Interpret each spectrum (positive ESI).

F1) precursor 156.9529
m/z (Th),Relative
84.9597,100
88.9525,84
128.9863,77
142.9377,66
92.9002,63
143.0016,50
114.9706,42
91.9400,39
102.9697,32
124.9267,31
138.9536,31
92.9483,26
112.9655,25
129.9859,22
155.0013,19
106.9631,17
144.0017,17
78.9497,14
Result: Reads as inorganic or metal-containing ion. Observed at 0.8 min.

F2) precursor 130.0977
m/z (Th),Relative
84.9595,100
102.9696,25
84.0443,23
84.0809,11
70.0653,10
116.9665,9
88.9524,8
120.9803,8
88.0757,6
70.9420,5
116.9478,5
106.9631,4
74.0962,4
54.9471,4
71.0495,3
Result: Ion formula probably C5H12N3O+. Much of the strong signal is not assigned to this ion. Observed at 1.0 min.

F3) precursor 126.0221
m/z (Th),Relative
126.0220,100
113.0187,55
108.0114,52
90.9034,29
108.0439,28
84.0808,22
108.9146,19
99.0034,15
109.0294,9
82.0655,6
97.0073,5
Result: Ion formula probably C2H8NO3S+. Observed at 0.8 min.

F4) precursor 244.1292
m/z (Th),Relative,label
70.0653,100,C4H8N+ (loss of C6H10N2O4)
244.1285,90,precursor
147.0763,76,C5H11N2O3+ (loss of C5H7NO)
226.8888,36,
130.0505,22,C5H8NO3+ (loss of C5H10N2O)
218.9373,11,
84.9597,8,
227.1038,8,
197.9547,7,
164.9842,6,
229.9269,6,
216.8975,5,
104.9716,5,
84.0813,5,C5H10N+ (loss of C5H8N2O4)
112.0503,4,C4H6N3O+ (loss of C6H12O3)
Result: Likely Pro-Gln, NC(=O)CCC(NC(=O)C1CCCN1)C(=O)O or a close isomer (C10H17N3O4, [M+H]+). Likely class: Carboxylic acids and derivatives. Observed at 0.8 min.
Ranked candidates for C10H17N3O4 [M+H]+: Pro-Gln, NC(=O)CCC(NC(=O)C1CCCN1)C(=O)O (80%) | none of these (20%)

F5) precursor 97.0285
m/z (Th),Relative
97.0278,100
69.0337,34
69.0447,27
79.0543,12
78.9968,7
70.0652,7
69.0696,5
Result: Neutral losses: CO to 69.0337. No formula scored well. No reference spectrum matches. Observed at 0.8 min.

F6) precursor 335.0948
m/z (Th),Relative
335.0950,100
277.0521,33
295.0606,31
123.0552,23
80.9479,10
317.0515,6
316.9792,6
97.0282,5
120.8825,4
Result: No formula scored well. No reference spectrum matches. Observed at 0.8 min.

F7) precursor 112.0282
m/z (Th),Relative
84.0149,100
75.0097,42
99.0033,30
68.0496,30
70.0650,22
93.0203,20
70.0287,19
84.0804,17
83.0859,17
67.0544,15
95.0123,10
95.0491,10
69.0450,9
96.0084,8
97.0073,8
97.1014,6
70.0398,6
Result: No formula scored well. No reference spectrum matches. Observed at 0.7 min.

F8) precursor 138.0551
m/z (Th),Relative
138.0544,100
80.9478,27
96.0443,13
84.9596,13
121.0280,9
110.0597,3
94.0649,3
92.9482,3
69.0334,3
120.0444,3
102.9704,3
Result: Composition C7H8NO2+; not identified further. Observed at 0.7 min.

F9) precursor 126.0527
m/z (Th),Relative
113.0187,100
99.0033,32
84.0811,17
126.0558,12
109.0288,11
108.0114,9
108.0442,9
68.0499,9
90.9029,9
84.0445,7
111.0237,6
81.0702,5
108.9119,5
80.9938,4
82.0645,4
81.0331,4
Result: Composition C4H9NNaO2+; not identified further. This ion alone may not settle the call. Much of the strong signal is not assigned to this ion. Observed at 1.0 min.

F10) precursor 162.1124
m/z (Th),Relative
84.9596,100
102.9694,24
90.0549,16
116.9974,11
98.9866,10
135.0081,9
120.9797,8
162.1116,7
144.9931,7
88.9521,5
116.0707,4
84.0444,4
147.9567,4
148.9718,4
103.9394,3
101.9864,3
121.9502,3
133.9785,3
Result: Ion formula probably C7H16NO3+. This spectrum alone may not be enough to confirm it. Much of the strong signal is not assigned to this ion. Observed at 1.0 min.

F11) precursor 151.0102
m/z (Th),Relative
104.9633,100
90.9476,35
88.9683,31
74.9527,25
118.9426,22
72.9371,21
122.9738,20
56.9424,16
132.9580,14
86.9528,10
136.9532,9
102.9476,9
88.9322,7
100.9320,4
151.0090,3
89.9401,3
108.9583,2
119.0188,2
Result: Reads as inorganic or metal-containing ion. Observed at 0.9 min.

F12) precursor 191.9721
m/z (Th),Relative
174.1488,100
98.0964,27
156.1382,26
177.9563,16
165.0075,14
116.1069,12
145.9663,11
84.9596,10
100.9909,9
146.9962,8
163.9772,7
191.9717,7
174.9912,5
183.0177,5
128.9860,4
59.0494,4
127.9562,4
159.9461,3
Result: Reads as inorganic or metal-containing ion. A better scan would help confirm this. Observed at 1.0 min.

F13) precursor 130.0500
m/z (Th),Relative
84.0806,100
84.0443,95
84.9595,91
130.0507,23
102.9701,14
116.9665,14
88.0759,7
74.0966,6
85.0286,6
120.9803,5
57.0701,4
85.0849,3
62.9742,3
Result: Composition C5H8NO3+; not identified further. Much of the strong signal is not assigned to this ion. Observed at 0.7 min.

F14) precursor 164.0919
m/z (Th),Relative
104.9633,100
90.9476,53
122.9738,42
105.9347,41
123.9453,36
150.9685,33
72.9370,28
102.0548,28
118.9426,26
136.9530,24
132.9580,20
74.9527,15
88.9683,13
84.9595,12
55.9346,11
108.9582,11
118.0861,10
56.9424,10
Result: Reads as inorganic or metal-containing ion. Observed at 0.7 min.

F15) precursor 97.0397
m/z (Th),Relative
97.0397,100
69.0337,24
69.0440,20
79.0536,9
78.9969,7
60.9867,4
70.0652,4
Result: Likely formula C4H4N2O ([M+H]+, ion C4H5N2O+). Observed at 0.9 min.

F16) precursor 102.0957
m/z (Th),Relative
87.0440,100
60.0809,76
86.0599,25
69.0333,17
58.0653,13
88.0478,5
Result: No formula scored well. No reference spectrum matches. Observed at 0.6 min.

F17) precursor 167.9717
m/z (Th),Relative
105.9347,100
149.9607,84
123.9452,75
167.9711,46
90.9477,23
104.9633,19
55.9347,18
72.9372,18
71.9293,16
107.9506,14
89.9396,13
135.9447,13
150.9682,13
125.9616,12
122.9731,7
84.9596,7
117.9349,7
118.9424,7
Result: Reads as inorganic or metal-containing ion. Observed at 0.7 min.

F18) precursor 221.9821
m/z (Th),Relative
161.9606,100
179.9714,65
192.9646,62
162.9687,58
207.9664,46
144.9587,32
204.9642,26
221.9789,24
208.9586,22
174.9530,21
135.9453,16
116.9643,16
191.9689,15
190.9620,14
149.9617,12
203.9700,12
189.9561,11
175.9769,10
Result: Reads as inorganic or metal-containing ion. Observed at 1.1 min.

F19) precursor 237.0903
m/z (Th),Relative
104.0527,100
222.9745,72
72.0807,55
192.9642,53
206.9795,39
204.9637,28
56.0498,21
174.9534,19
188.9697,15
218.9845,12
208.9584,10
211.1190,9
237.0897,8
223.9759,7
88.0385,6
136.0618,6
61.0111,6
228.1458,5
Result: Likely formula C8H16N2O4S ([M+H]+, ion C8H17N2O4S+). Much of the strong signal is not assigned to this ion. Observed at 1.0 min.

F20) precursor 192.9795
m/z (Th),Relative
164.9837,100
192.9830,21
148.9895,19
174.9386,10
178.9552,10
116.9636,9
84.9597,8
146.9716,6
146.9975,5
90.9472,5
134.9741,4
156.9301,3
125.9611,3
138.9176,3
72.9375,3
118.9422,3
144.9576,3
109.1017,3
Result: Reads as inorganic or metal-containing ion. Observed at 0.7 min.

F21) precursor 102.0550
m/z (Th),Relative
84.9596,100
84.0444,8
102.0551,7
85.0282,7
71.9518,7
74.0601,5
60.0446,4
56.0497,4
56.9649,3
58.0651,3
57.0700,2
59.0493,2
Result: Composition C4H8NO2+; not identified further. May be an in-source fragment. Much of the strong signal is not assigned to this ion. Observed at 0.7 min.

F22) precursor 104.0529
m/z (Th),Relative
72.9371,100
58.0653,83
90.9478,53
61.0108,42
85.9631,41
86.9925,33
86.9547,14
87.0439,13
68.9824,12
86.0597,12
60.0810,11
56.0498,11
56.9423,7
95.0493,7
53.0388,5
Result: Composition C4H10NS+; not identified further. May be an in-source fragment. Much of the strong signal is not assigned to this ion. Observed at 1.1 min.

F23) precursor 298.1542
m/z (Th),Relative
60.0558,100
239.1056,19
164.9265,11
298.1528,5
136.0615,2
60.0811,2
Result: Tentative formulas, best first: C17H20N3O2+ (score 0.20, explains 66%). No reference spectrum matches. Observed at 0.6 min.

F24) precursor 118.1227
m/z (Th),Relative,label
118.1225,100,precursor
100.1120,37,C6H14N+ (loss of H2O)
59.0732,17,
58.0654,14,C3H8N+ (loss of C3H8O)
72.0809,12,C4H10N+ (loss of C2H6O)
90.9476,6,
56.9423,5,
74.0962,4,C4H12N+ (loss of C2H4O)
72.9370,3,
74.9528,3,
101.1150,2,
Result: Likely N,N-Diethylethanolamine, CCN(CC)CCO (C6H15NO, [M+H]+). Likely class: Organonitrogen compounds. Observed at 0.7 min.
Ranked candidates for C6H15NO [M+H]+: N,N-Diethylethanolamine, CCN(CC)CCO (83%) | none of these (17%)

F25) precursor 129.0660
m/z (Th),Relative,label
84.0443,100,C4H6NO+ (loss of CH3NO)
83.0602,54,C4H7N2+ (loss of CH2O2)
129.0674,34,
92.9003,10,
84.0806,9,
112.0983,5,
85.0277,4,
115.0150,4,
109.9690,4,
101.0587,4,
65.9595,3,
110.9104,3,
74.0949,3,
77.8786,3,
Result: Tentatively Glutamine, NC(=O)CCC(N)C(=O)O (C5H10N2O3, [M+H-H2O]+). This ion alone may not settle the call. Observed at 0.7 min.

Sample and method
Sample origin: Mus musculus
Instrument: Q Exactive HF
Sample: material: pancreatic islets
Project: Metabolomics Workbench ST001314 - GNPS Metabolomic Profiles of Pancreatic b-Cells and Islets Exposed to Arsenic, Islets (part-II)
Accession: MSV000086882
